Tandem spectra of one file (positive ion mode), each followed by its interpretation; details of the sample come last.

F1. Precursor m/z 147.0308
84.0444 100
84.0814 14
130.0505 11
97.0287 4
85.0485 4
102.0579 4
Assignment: Small ions: 84.0444 C4H6NO+. Often a marker: 84.0444 (glutamate or glutamine fragment); isomers are possible. Retention 13 s.

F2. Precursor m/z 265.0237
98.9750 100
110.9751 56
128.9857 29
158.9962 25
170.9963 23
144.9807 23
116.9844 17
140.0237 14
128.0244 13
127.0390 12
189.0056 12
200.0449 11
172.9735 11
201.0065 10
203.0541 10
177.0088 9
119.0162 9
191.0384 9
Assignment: Likely calcium adduct ion: CaC8H12NO5Na+. Confidence 0.61. Retention 34 s.

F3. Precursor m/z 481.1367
151.0391 100 C8H7O3+
319.0445 36 C15H11O8+
317.0690 22
139.0390 13 C7H7O3+
319.0793 12
318.0690 8
152.0428 7
87.0459 4
131.0052 4
301.0756 4
Assignment: Tentative composition C22H25O12+. This scan alone may not settle the call. Confidence 0.53. Retention 220 s.

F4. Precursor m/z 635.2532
473.1996 100 C20H34NaO11+
635.2507 44 C26H44NaO16+ precursor
474.2025 27
311.1477 18 C14H24NaO6+
622.0294 11
423.0567 5
623.0463 4
411.1959 4
Assignment: Ion C26H44NaO16+, likely [M+Na]+ of C26H44O16; structure open. This scan alone may not settle the call. Confidence 0.88. Retention 221 s.
Ranked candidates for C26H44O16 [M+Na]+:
  CC(CC=CCC(C)C(CC(=O)O)OC1OC(CO)C(O)C(O)C1O)C(CC(=O)O)OC1OC(CO)C(O)C(O)C1O 0.17
  other 0.83

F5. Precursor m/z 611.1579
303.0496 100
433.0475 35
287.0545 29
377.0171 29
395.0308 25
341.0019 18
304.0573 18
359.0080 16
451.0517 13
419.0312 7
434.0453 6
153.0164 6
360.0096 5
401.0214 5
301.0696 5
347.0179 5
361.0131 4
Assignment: Tentative composition C27H31O16+. This scan alone may not settle the call. Retention 234 s.

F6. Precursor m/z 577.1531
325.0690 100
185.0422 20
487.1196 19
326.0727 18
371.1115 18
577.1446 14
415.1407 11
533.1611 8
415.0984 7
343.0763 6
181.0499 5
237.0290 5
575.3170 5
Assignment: Not annotated. Retention 243 s.

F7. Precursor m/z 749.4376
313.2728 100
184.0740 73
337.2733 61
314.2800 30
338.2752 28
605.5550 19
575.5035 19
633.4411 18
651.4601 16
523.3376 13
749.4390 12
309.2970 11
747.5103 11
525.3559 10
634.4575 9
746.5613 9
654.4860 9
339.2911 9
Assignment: Neutral losses: H3PO4 to 651.4601. Retention 585 s.

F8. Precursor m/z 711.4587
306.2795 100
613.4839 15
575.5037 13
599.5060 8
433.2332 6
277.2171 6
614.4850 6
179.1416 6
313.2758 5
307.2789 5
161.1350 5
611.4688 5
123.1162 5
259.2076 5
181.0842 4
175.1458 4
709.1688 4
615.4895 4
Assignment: Tentative composition C37H69NaO9P+. This scan alone may not settle the call. Some main peaks are unassigned, so the spectrum may be mixed. Retention 603 s.

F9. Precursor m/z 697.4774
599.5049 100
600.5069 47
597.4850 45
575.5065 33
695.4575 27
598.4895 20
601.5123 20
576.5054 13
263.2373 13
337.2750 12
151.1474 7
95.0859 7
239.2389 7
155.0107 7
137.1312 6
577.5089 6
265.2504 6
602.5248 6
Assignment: Small ions: 95.0859 C7H11+. Retention 638 s.

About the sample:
Source given for the study: food metagenome
MS platform: maXis
Preparation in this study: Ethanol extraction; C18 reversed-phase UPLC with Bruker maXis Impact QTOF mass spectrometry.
Extract: ethanol
Method: C18 RP-UPLC, Bruker maXis Impact QTOF
Material: food
Project: ONR - Human Diet - QTOF
